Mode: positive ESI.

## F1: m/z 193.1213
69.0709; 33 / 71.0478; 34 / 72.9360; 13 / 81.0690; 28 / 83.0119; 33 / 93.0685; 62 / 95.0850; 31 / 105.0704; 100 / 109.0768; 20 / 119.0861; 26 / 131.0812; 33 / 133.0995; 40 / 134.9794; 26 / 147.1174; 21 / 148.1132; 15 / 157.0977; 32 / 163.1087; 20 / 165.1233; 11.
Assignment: The ion is C12H17O2+.

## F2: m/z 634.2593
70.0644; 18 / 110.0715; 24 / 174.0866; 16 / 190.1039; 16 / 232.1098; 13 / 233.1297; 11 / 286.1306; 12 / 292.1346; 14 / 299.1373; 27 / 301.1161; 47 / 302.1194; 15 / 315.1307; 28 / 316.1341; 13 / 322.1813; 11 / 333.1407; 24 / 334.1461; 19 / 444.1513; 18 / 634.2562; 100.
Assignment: Fragments with one fitting formula: 174.0866 C6H12N3O3+, 70.0644 C4H8N+. Often a marker: 70.0644 (proline immonium); isomers are possible. No confident formula. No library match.

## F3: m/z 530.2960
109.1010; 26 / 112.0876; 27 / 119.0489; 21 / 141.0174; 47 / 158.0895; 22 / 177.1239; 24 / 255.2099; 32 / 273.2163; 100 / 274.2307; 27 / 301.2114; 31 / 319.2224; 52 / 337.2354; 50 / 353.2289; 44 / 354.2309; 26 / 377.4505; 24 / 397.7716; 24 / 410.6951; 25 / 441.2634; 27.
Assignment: Fragments with one fitting formula: 109.1010 C8H13+. No confident formula. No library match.

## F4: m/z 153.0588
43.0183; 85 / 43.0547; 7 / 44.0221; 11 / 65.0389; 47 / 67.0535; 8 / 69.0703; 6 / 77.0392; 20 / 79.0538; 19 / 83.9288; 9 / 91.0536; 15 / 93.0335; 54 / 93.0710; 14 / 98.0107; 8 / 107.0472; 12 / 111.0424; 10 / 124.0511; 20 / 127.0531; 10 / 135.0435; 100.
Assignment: Fragments with one fitting formula: 91.0536 C7H7+, 79.0538 C6H7+, 43.0547 C3H7+. No confident formula. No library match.

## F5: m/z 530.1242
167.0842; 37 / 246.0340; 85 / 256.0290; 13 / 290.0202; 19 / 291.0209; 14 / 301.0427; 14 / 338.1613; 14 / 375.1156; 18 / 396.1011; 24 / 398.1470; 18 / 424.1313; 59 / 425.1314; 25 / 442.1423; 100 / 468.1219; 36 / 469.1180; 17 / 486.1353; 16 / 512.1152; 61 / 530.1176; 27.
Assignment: Losses from the precursor: H2O to 512.1152, CO2 to 486.1353. No confident formula. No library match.

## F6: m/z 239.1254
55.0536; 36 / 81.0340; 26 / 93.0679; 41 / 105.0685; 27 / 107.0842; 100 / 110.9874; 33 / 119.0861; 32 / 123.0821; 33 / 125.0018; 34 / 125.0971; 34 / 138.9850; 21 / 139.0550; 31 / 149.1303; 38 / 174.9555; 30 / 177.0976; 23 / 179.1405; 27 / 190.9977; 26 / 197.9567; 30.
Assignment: Losses from the precursor: C5H8O4 to 107.0842, C6H10O4 to 93.0679. Fragments with one fitting formula: 55.0536 C4H7+. No confident formula. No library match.

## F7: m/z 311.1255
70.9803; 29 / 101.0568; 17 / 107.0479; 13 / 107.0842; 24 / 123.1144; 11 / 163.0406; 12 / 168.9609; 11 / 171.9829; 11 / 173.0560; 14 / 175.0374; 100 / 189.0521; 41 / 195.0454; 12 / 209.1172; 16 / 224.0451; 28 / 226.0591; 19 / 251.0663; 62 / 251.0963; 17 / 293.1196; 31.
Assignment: No confident formula. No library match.

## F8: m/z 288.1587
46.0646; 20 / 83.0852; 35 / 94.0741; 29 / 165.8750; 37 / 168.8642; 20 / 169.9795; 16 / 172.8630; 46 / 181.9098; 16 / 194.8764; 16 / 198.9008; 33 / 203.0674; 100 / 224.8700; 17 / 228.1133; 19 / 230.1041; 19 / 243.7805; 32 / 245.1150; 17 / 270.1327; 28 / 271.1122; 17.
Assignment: Best ion formula, uncertain: C17H22NO3+. Some main peaks are unassigned, so the spectrum may be mixed.

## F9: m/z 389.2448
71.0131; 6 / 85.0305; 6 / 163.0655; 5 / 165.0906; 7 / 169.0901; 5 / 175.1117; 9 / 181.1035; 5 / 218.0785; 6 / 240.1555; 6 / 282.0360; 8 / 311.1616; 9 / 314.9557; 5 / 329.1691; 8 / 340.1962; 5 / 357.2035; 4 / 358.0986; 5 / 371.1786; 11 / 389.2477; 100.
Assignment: Fragments with one fitting formula: 71.0131 C3H3O2+. No confident formula. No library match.

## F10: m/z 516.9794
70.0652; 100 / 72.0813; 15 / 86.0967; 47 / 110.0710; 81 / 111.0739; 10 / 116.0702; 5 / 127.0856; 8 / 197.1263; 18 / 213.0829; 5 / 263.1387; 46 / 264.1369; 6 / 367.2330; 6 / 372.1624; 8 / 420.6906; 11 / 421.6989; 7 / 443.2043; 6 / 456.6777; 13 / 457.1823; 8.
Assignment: Fragments with one fitting formula: 116.0702 C5H10NO2+, 110.0710 C5H8N3+, 86.0967 C5H12N+, 72.0813 C4H10N+, 70.0652 C4H8N+. Often a marker: 110.0710 (histidine immonium), 86.0967 (leucine or isoleucine immonium), 70.0652 (proline immonium); isomers are possible. No confident formula. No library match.

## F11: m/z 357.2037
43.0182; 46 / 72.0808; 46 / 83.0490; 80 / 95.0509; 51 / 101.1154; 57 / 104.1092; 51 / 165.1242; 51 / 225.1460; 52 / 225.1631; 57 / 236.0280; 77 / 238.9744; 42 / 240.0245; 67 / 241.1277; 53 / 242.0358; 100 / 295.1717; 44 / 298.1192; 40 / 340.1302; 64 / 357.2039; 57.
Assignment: Losses from the precursor: C5H8O4 to 225.1631. Fragments with one fitting formula: 72.0808 C4H10N+, 43.0182 C2H3O+. No confident formula. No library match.

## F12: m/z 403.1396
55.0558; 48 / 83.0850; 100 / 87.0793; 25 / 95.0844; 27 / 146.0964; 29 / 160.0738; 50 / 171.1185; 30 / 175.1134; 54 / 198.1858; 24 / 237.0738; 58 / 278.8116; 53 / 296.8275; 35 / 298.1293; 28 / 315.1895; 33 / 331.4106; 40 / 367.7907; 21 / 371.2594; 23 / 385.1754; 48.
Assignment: Fragments with one fitting formula: 146.0964 C10H12N+, 83.0850 C6H11+. No confident formula. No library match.

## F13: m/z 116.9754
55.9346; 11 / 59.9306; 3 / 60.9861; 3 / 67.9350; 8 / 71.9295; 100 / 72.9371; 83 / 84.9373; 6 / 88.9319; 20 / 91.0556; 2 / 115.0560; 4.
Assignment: Reads as inorganic or metal-containing ion.

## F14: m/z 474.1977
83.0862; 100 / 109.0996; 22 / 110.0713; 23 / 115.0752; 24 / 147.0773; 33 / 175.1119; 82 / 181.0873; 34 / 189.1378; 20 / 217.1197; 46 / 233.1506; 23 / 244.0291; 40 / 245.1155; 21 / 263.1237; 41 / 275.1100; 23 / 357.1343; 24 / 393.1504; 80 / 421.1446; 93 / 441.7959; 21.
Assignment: Fragments with one fitting formula: 115.0752 C6H11O2+, 83.0862 C6H11+. No confident formula. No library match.

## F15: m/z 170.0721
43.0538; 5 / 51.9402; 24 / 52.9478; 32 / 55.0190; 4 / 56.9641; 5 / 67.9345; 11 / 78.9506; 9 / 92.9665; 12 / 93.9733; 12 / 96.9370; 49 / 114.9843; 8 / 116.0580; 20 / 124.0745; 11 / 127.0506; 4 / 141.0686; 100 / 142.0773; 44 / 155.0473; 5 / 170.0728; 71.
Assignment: Losses from the precursor: CO to 142.0773. Fragments with one fitting formula: 43.0538 C3H7+. No confident formula. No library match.

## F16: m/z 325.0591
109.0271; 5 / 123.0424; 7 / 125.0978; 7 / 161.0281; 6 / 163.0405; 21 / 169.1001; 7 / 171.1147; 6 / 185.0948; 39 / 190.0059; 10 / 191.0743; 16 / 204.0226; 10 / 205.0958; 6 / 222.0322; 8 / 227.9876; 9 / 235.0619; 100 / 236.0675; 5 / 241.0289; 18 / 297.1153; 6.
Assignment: Candidate ion formulas, none certain: C12H13N4O5S+ 0.22. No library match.

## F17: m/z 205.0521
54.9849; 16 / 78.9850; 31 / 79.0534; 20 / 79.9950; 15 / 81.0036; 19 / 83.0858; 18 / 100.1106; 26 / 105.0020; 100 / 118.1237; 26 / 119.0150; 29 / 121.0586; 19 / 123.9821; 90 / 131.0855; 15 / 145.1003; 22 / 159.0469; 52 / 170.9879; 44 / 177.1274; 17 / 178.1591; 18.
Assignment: Losses from the precursor: CH2O2 to 159.0469. Fragments with one fitting formula: 83.0858 C6H11+, 79.0534 C6H7+. No confident formula. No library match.

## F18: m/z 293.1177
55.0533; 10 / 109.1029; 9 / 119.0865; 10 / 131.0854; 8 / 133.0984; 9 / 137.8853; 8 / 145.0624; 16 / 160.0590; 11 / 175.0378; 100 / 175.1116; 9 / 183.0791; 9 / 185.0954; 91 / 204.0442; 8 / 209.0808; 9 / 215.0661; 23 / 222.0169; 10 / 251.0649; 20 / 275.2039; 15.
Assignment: Fragments with one fitting formula: 131.0854 C10H11+, 55.0533 C4H7+. No confident formula. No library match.

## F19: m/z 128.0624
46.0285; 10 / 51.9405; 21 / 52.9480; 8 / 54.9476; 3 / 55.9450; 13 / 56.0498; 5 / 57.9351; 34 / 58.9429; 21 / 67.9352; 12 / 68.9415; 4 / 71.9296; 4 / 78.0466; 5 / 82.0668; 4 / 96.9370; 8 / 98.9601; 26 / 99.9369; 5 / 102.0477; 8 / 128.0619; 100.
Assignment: No confident formula. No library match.

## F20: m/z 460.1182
43.0176; 37 C2H3O+ / 79.0543; 41 C6H7+ / 99.0424; 37 C3H8NaO2+ / 121.1026; 58 / 131.0846; 41 C10H11+ / 174.0092; 77 / 176.0240; 44 / 178.0969; 32 / 219.0058; 33 / 220.0415; 33 C11H10NO2S+ / 235.0385; 80 / 250.0282; 81 / 252.0593; 38 C16H12OS+• / 357.1132; 47 / 359.9066; 34 / 384.9101; 37 / 400.1027; 47 / 401.1047; 100 C22H20NNaO3S+•.
Assignment: [M+Na]+ of C24H23NO5S; best candidate, uncertain: Aleglitazar, COC(Cc1ccc(OCCc2nc(-c3ccccc3)oc2C)c2ccsc12)C(=O)O.
Chance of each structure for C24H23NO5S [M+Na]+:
0.56 Aleglitazar, COC(Cc1ccc(OCCc2nc(-c3ccccc3)oc2C)c2ccsc12)C(=O)O
0.44 something else

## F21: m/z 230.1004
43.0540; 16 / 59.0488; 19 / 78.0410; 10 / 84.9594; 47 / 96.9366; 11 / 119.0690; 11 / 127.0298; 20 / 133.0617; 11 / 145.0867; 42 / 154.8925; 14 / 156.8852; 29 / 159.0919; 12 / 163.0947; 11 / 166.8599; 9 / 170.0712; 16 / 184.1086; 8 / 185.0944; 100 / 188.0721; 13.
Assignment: Fragments with one fitting formula: 59.0488 C3H7O+, 43.0540 C3H7+. No confident formula. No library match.

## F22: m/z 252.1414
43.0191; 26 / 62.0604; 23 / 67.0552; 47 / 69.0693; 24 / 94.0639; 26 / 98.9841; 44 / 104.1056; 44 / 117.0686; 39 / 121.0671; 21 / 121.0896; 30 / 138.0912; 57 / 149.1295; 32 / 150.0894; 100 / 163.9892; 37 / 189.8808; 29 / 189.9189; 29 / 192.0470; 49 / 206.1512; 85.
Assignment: Fragments with one fitting formula: 138.0912 C8H12NO+, 69.0693 C5H9+, 62.0604 C2H8NO+. No confident formula. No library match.

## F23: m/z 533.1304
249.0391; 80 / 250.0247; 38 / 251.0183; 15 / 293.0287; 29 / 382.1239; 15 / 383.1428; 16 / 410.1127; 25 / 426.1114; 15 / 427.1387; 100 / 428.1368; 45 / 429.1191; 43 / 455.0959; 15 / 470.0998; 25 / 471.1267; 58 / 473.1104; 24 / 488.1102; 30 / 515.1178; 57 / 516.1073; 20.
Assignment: Losses from the precursor: CH3NO to 488.1102, C2H4O2 to 473.1104. Candidate ion formulas, none certain: C29H22N2NaO7+ 0.66; C23H25N4O9S+ 0.23. If right, neutral C29H22N2O7, [M+Na]+. Assuming C29H22N2NaO7+: fragments: 516.1073 C29H19NNaO7+, 488.1102 C28H19NNaO6+, 470.0998 C28H17NNaO5+, 429.1191 C26H18N2NaO3+, 426.1114 C27H17NNaO3+, 410.1127 C27H17NNaO2+, 382.1239 C28H16NO+, 251.0183 C11H7O7+, 249.0391 C12H9O6+. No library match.

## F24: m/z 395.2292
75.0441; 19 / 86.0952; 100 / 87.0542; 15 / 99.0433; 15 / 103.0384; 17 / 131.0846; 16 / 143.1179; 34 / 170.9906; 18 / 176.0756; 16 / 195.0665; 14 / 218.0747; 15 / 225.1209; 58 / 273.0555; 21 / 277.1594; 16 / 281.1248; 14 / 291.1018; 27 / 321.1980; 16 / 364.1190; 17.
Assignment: Fragments with one fitting formula: 143.1179 C7H15N2O+, 131.0846 C10H11+, 103.0384 C4H7O3+, 75.0441 C3H7O2+. No confident formula. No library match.

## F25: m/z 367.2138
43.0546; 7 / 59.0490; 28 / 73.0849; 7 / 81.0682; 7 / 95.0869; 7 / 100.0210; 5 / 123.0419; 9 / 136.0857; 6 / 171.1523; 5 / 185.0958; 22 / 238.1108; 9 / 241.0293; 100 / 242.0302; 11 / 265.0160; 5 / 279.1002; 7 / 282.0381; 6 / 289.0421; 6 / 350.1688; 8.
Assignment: Fragments with one fitting formula: 59.0490 C3H7O+, 43.0546 C3H7+. No confident formula. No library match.

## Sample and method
Species: Homo sapiens
MS platform: 6545 Q-TOF LC/MS
Study: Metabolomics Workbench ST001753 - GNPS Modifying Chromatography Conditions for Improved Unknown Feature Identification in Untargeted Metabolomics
Keywords: GNPS
Accession: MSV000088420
